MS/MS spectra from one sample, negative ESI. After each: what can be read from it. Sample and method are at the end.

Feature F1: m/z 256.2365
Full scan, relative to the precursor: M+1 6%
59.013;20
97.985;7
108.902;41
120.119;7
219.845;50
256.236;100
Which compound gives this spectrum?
The ion is C16H31O2-. The selected precursor is its M+1 isotope peak. RT 3.8 min. Energy setting: 35.

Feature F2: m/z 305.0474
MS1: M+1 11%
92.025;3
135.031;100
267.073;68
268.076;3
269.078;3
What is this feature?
Ion C10H12ClN4O5-, likely [M-H]- of C10H13ClN4O5; structure open. The selected precursor is its M+2 isotope peak. Confidence 0.83. RT 3.8 min. Energy setting: 35.

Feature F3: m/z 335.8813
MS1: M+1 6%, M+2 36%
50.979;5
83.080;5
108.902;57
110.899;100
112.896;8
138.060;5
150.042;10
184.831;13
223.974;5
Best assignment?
Reads as inorganic or metal-containing ion. Confidence 0.80. RT 3.8 min. Energy setting: 35.

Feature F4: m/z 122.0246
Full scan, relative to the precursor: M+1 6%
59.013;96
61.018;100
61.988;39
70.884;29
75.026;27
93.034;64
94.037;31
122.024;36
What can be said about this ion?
Best ion formula, uncertain: C6H4NO2-. A better scan would help confirm this. RT 3.8 min. Energy setting: 35.

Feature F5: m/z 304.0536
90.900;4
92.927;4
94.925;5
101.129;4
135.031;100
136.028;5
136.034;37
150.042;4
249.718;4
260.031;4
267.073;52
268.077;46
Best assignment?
Ion C10H12ClN4O5-, likely [M-H]- of C10H13ClN4O5; structure open. The selected precursor is its M+1 isotope peak. Confidence 0.83. RT 3.8 min. Energy setting: 35.

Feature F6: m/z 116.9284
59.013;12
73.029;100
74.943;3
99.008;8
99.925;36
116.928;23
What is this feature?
Unassigned. The spectrum may be mixed. RT 3.8 min. Energy setting: 35.

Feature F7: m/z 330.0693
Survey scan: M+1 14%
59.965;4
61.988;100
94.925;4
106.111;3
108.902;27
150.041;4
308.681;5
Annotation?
Unknown. RT 3.8 min. Energy setting: 35.

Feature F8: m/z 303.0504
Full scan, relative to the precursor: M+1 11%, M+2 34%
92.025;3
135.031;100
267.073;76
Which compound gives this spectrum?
[M+Cl]- of C10H12N4O5, probably Inosine, O=c1nc[nH]c2c1ncn2C1OC(CO)C(O)C1O. Confidence 0.78. RT 3.8 min. Energy setting: 35.
Chance of each structure for C10H12N4O5 [M+Cl]-: Inosine, O=c1nc[nH]c2c1ncn2C1OC(CO)C(O)C1O 78%; something else 22%
Assigned peaks: 135.031: C5H3N4O-; 267.073: C10H11N4O5- (loss of HCl)

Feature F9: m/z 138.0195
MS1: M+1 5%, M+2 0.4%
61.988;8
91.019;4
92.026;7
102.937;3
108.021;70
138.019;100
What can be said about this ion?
The ion is C6H4NO3-. RT 3.8 min. Energy setting: 35.

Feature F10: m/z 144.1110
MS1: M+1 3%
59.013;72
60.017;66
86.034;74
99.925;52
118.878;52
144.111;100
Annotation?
Best ion formula, uncertain: C8H15O2-. The selected precursor is its M+1 isotope peak. RT 3.8 min. Energy setting: 35.

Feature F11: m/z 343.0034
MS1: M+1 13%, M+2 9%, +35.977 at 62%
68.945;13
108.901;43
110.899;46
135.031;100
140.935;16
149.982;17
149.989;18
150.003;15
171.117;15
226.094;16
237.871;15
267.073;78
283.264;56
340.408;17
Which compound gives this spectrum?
Unknown. RT 3.8 min. Energy setting: 35.

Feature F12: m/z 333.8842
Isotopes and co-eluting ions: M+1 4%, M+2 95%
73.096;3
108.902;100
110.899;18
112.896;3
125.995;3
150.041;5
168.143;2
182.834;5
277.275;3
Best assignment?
Reads as inorganic or metal-containing ion. Confidence 0.80. RT 3.8 min. Energy setting: 35.

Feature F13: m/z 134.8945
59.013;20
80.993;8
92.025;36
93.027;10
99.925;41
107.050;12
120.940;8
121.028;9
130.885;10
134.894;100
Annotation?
No confident match or formula. RT 3.8 min. Energy setting: 35.

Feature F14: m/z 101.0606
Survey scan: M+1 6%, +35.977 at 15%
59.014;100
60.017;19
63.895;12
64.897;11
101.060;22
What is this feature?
Ion C5H9O2-, likely [M-H]- of C5H10O2; structure open. Confidence 0.77. RT 3.8 min. Energy setting: 35.
Chance of each structure for C5H10O2 [M-H]-: Propyl acetate, CCCOC(C)=O 9%; Isopropyl acetate, CC(=O)OC(C)C 8%; Methyl butyrate, CCCC(=O)OC 5%; Tetrahydrofurfuryl alcohol, OCC1CCCO1 4%; something else 74%
Assigned peaks: 59.014: C2H3O2- (loss of C3H6); 101.060: C5H9O2- precursor

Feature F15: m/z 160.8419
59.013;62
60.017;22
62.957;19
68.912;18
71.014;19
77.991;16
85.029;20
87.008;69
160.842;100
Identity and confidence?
Not annotated. RT 3.8 min. Energy setting: 35.

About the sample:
Sample origin: Vibrio cholerae
MS platform: Thermo Fusion Orbitrap
Strain: N16961 background
Method: hilic neg
Material: bacterial cells
Sample: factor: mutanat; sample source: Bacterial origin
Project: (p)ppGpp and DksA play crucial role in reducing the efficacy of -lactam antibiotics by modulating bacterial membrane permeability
